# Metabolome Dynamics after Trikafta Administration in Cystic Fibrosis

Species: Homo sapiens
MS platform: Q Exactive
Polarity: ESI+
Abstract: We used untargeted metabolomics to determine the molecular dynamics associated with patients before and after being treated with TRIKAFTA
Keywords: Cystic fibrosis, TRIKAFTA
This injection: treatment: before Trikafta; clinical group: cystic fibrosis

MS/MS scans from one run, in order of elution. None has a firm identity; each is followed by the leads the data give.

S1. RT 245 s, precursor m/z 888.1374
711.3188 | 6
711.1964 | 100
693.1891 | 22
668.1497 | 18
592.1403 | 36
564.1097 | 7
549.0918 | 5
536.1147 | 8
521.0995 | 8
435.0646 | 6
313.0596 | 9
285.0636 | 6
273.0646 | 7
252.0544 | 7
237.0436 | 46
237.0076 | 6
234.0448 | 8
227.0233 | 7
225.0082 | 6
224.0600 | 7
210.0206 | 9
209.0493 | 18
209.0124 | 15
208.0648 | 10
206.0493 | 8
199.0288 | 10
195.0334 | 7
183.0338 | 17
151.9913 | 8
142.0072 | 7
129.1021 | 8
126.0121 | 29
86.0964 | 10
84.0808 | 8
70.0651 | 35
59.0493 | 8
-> Small ions: 86.0964 C5H12N+, 84.0808 C5H10N+, 70.0651 C4H8N+, 59.0493 C3H7O+. Commonly read as 70.0651 (proline immonium), though other structures fit. No confident formula. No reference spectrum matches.

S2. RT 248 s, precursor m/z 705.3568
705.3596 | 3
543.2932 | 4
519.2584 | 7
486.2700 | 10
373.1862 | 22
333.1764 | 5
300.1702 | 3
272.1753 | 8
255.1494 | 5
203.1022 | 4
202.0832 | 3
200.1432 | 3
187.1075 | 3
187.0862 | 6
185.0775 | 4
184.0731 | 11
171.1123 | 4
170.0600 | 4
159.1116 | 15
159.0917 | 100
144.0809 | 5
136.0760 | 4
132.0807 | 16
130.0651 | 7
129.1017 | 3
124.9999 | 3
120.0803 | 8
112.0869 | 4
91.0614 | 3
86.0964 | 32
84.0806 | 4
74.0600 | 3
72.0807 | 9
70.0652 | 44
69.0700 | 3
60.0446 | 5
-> Small ions: 144.0809 C10H10N+, 132.0807 C9H10N+, 130.0651 C9H8N+, 86.0964 C5H12N+, 72.0807 C4H10N+, 70.0652 C4H8N+. Commonly read as 70.0652 (proline immonium), though other structures fit. No confident formula. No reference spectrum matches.

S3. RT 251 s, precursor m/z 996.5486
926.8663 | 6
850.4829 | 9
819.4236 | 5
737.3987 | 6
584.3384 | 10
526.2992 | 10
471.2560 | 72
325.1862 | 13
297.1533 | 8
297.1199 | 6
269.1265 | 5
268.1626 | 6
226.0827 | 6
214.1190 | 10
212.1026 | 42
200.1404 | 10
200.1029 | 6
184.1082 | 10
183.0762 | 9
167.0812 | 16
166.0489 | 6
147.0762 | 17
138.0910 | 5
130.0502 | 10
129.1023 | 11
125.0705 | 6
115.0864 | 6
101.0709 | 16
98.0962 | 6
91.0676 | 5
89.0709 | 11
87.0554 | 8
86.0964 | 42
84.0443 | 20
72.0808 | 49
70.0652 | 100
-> C48H74N11O12+; most likely C24H35N5O6 as [2M+NH4]+. No structure assigned. Another ion of the same compound would help confirm this.
Peak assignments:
70.0652 C4H8N+
72.0808 C4H10N+
84.0443 C4H6NO+
86.0964 C5H12N+
87.0554 C3H7N2O+
89.0709 C3H9N2O+
98.0962 C6H12N+
101.0709 C4H9N2O+
115.0864 C5H11N2O+
125.0705 C6H9N2O+
129.1023 C6H13N2O+
130.0502 C5H8NO3+
138.0910 C8H12NO+
147.0762 C5H11N2O3+
166.0489 C8H8NO3+
167.0812 C8H11N2O2+
183.0762 C8H11N2O3+
184.1082 C8H14N3O2+
200.1029 C8H14N3O3+
212.1026 C9H14N3O3+
214.1190 C9H16N3O3+

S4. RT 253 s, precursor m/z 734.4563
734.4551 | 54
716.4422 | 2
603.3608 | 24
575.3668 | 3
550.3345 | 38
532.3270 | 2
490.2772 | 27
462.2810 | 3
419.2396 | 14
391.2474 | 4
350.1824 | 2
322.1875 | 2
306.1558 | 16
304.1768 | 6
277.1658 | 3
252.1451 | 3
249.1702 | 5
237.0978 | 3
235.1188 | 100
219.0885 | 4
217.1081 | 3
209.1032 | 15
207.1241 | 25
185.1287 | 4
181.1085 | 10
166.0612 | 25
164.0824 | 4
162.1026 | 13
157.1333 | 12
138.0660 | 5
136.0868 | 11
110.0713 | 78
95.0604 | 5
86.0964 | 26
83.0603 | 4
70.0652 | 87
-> C35H60N9O8+; most likely C35H59N9O8 as [M+H]+. No structure assigned. Class: Polypeptides.
Peak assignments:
70.0652 C4H8N+
86.0964 C5H12N+
95.0604 C5H7N2+
110.0713 C5H8N3+
136.0868 C7H10N3+
138.0660 C6H8N3O+
157.1333 C8H17N2O+
162.1026 C9H12N3+
164.0824 C8H10N3O+
166.0612 C7H8N3O2+
185.1287 C9H17N2O2+
219.0885 C10H11N4O2+
734.4551 C35H60N9O8+ precursor

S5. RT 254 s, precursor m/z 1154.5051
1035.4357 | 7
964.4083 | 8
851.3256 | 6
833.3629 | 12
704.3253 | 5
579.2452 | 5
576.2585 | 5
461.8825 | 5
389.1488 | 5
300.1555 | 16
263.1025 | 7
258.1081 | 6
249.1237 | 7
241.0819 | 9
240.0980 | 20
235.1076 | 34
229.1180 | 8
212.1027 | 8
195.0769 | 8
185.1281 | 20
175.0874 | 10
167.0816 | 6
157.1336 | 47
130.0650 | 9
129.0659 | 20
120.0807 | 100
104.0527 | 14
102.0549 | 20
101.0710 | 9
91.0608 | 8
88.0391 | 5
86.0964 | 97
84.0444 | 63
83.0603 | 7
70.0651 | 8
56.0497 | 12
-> Small ions: 130.0650 C9H8N+, 120.0807 C8H10N+, 102.0549 C4H8NO2+, 101.0710 C4H9N2O+, 88.0391 C3H6NO2+, 86.0964 C5H12N+, 84.0444 C4H6NO+, 83.0603 C4H7N2+, 70.0651 C4H8N+, 56.0497 C3H6N+. Commonly read as 120.0807 (phenylalanine immonium), 86.0964 (leucine or isoleucine immonium), 84.0444 (glutamate or glutamine fragment), though other structures fit. No confident formula. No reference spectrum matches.

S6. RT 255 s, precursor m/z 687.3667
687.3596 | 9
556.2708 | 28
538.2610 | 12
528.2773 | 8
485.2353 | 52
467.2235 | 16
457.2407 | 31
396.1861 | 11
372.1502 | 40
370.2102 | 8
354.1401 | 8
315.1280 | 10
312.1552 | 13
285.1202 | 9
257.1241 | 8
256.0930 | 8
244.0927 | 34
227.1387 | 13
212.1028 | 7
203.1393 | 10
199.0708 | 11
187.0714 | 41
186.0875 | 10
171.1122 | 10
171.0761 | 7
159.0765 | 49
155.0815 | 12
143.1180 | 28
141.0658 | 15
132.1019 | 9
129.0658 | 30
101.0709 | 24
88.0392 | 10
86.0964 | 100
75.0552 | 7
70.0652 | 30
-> C34H51N6O9+; most likely C34H50N6O9 as [M+H]+. No structure assigned. Class: Polypeptides. A better scan would help confirm this.
Peak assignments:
70.0652 C4H8N+
75.0552 C2H7N2O+
86.0964 C5H12N+
88.0392 C3H6NO2+
101.0709 C4H9N2O+
129.0658 C5H9N2O2+
132.1019 C6H14NO2+
141.0658 C6H9N2O2+
143.1180 C7H15N2O+
155.0815 C7H11N2O2+
159.0765 C6H11N2O3+
171.0761 C7H11N2O3+
171.1122 C8H15N2O2+
186.0875 C7H12N3O3+
203.1393 C9H19N2O3+
212.1028 C9H14N3O3+
227.1387 C11H19N2O3+
244.0927 C9H14N3O5+
256.0930 C10H14N3O5+
312.1552 C14H22N3O5+
354.1401 C14H20N5O6+
396.1861 C17H26N5O6+

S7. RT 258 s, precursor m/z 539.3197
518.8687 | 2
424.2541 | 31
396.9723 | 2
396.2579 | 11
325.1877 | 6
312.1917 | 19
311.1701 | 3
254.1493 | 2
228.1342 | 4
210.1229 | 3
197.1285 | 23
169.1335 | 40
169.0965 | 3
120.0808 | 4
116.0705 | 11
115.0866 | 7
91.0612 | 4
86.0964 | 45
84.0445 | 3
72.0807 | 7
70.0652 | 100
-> Best ion formula, uncertain: C25H43N6O7+. Another ion of the same compound would help confirm this.
Peak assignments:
70.0652 C4H8N+
72.0807 C4H10N+
86.0964 C5H12N+
115.0866 C5H11N2O+
116.0705 C5H10NO2+
169.1335 C9H17N2O+
197.1285 C10H17N2O2+
312.1917 C15H26N3O4+
325.1877 C15H25N4O4+
424.2541 C20H34N5O5+ (loss of C5H9NO2)

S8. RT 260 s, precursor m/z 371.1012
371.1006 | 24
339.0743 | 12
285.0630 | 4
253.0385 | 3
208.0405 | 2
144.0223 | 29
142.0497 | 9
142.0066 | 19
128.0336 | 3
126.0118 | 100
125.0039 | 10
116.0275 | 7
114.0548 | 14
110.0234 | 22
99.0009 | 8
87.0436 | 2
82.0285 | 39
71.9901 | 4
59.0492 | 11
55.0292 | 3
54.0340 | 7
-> Best ion formula, uncertain: C14H19N4O6S+.
Peak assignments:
54.0340 C3H4N+
59.0492 C3H7O+
71.9901 C2H2NS+
82.0285 C4H4NO+
99.0009 C3H3N2S+
110.0234 C5H4NO2+
114.0548 C5H8NO2+
116.0275 C3H6N3S+
126.0118 C4H4N3S+
142.0066 C4H4N3OS+
142.0497 C6H8NO3+
144.0223 C4H6N3OS+
339.0743 C13H15N4O5S+ (loss of CH4O)
371.1006 C14H19N4O6S+ precursor
